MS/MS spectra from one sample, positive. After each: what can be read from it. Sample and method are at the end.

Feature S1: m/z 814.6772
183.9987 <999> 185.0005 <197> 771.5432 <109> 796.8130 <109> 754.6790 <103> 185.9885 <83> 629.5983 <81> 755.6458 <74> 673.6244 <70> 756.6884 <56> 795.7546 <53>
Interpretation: Tentative composition C46H93N3O6P+. This ion alone may not settle the call. Observed at 3558 s.

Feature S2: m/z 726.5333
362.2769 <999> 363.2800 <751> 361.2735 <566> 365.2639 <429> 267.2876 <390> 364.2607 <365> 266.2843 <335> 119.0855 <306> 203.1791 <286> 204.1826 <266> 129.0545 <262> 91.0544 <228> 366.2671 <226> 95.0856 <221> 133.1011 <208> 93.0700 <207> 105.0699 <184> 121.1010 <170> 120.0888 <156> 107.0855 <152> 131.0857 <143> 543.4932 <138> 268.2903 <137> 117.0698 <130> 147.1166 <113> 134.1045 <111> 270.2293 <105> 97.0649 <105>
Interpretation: Ion formula C41H75NO7P+; adduct and structure open. Likely class: Glycerophospholipids. The selected precursor is its M+2 isotope peak. Confidence 0.94. Observed at 3237 s.

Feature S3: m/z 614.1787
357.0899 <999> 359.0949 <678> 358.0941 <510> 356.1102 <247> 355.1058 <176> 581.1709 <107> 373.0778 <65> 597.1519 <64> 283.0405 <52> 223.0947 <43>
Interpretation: Ranked ion formulas (unconfirmed): C29H32N3O10S+, score 0.33. Observed at 3441 s.

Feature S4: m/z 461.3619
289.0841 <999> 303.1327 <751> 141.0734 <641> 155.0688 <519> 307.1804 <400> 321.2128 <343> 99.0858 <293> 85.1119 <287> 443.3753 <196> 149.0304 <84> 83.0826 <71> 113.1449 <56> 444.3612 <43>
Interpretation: Ion formula C29H49O4+; adduct and structure open. A better scan would help confirm this. Some main peaks are unassigned, so the spectrum may be mixed. Observed at 3502 s.

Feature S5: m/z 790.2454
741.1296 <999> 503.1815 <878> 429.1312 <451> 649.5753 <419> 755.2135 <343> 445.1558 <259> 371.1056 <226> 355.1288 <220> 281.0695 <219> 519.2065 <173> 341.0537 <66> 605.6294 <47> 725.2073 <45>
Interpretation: Likely siloxane background ion. A better scan would help confirm this. Confidence 0.93. Observed at 3134 s.

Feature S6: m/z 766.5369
625.5176 <999> 339.2891 <502>(C21H39O3+) 184.0730 <388>(C5H15NO4P+) 95.0856 <140>(C7H11+) 203.1790 <106>(C15H23+) 119.0855 <103>(C9H11+) 109.1012 <93>(C8H13+) 91.0542 <87>(C7H7+) 121.1011 <82>(C9H13+) 105.0699 <80>(C8H9+) 133.1011 <74>(C10H13+) 93.0699 <74>(C7H9+) 135.1167 <70>(C10H15+) 265.2522 <64>(C18H33O+) 97.1012 <57>(C7H13+) 341.3047 <55>(C21H41O3+) 131.0855 <53>(C10H11+) 107.0856 <52>(C8H11+) 117.0698 <51>(C9H9+) 330.2786 <44>(C22H36NO+) 123.1167 <43>(C9H15+) 313.2734 <41>(C19H37O3+) 147.1169 <41>(C11H15+)
Interpretation: Ion formula C43H77NO8P+; adduct and structure open. Likely class: Glycerophospholipids. Confidence 1.00. Observed at 3216 s.

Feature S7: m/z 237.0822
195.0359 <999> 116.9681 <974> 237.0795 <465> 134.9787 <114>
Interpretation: Probably not a sample metabolite as such: calcium adduct ion, CaC8H21O3S+. Confidence 0.93. Observed at 3463 s.

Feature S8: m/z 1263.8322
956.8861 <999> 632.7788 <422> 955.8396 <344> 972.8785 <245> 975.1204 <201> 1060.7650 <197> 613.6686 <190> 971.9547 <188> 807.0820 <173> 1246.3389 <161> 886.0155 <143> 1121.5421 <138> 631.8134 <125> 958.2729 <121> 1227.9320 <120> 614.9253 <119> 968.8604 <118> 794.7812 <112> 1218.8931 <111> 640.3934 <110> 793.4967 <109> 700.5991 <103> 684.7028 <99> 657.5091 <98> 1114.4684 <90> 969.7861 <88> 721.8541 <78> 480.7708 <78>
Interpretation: Tentative composition C65H126NaO17P2+. Some main peaks are unassigned, so the spectrum may be mixed. Observed at 3186 s.

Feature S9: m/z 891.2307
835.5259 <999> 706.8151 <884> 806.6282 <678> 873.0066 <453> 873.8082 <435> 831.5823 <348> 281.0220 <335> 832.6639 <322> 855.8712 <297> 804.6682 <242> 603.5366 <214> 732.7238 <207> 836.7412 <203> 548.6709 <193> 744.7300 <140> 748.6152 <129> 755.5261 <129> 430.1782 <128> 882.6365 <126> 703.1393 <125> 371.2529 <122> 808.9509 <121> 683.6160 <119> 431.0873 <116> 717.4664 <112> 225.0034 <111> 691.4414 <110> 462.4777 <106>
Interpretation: Tentative composition C42H44NaO20+. Some main peaks are unassigned, so the spectrum may be mixed. Observed at 3180 s.

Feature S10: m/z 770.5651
184.0731 <999>(C5H15NO4P+) 629.5491 <555>(C41H73O4+) 341.3047 <206>(C21H41O3+) 146.9817 <75> 95.0856 <66>(C7H11+) 587.4999 <45>
Interpretation: Ion formula C43H81NO8P+; adduct and structure open. Likely class: Glycerophospholipids. A better scan would help confirm this. Confidence 0.95. Observed at 3465 s.

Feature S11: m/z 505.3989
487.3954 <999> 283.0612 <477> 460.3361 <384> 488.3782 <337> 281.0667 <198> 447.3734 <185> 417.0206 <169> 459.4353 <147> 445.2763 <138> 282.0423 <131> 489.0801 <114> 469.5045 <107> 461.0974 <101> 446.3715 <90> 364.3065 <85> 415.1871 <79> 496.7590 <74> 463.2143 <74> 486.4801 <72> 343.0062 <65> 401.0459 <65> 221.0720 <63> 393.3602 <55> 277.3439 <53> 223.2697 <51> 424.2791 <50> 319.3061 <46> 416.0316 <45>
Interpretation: Tentative composition C30H53N2O4+. Observed at 3388 s.

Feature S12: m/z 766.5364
625.5175 <999> 339.2890 <688>(C21H39O3+) 184.0730 <173>(C5H15NO4P+) 95.0855 <170>(C7H11+) 203.1789 <118>(C15H23+) 121.1011 <112>(C9H13+) 119.0854 <106>(C9H11+) 91.0543 <99>(C7H7+) 109.1012 <96>(C8H13+) 265.2521 <96>(C18H33O+) 133.1010 <94>(C10H13+) 135.1167 <86>(C10H15+) 93.0699 <79>(C7H9+) 105.0699 <75>(C8H9+) 330.2785 <67>(C22H36NO+) 131.0854 <64>(C10H11+) 107.0856 <57>(C8H11+) 97.1012 <53>(C7H13+) 117.0698 <51>(C9H9+) 393.2996 <50>(C24H41O4+) 123.1167 <46>(C9H15+) 149.1324 <45>(C11H17+) 145.1010 <41>(C11H13+)
Interpretation: Ion formula C43H77NO8P+; adduct and structure open. Likely class: Glycerophospholipids. Confidence 1.00. Observed at 3151 s.

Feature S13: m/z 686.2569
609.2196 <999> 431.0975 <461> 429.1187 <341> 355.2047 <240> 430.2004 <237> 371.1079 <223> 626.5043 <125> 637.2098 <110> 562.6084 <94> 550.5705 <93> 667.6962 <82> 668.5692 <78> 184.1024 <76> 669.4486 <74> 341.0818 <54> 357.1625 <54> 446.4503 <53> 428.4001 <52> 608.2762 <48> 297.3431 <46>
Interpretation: Ranked ion formulas (unconfirmed): C38H40NO11+, score 0.25. Observed at 3076 s.

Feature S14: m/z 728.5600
339.2892 <999>(C21H39O3+) 337.2733 <565>(C21H37O3+) 365.3046 <476>(C23H41O3+) 390.2766 <160>(C20H41NO4P+) 95.0856 <107>(C7H11+) 292.2997 <103>(C20H38N+) 146.9817 <102> 392.2922 <90>(C20H43NO4P+) 364.2614 <84>(C18H39NO4P+) 184.0730 <73>(C5H15NO4P+) 294.3150 <72>(C20H40N+) 109.1012 <67>(C8H13+) 121.1012 <58>(C9H13+) 266.2838 <56>(C18H36N+) 97.1013 <51>(C7H13+) 135.1168 <48>(C10H15+) 523.4709 <42>(C33H63O4+)
Interpretation: C41H79NO7P+; most likely C41H78NO7P as [M+H]+. No structure assigned. A better scan would help confirm this. Confidence 0.76. Observed at 3556 s.

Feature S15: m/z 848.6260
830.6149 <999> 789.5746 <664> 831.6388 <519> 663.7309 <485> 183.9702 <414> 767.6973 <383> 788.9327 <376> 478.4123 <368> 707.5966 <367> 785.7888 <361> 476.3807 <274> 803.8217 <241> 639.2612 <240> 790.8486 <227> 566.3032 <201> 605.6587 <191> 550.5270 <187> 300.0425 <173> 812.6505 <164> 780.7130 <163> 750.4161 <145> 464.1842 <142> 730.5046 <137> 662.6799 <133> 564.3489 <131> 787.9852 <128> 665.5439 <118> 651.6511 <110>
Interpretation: Precursor loses H2O to 830.6149, HCl to 812.6505. Observed at 3217 s.

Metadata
Organism or sample type: Mus musculus
MS platform: LTQ Orbitrap Velos Pro
Study design: Lipidomics of mouse lung after infection with wild-type or mutant H7N9 influenza virus, compared with mock inoculation. Lungs were collected at 1, 2, 4 and 7 days after infection with about 5 biological replicates per group.
Treatment: mock inoculation (PBS)
Material: lung
Time: 7 days
Method: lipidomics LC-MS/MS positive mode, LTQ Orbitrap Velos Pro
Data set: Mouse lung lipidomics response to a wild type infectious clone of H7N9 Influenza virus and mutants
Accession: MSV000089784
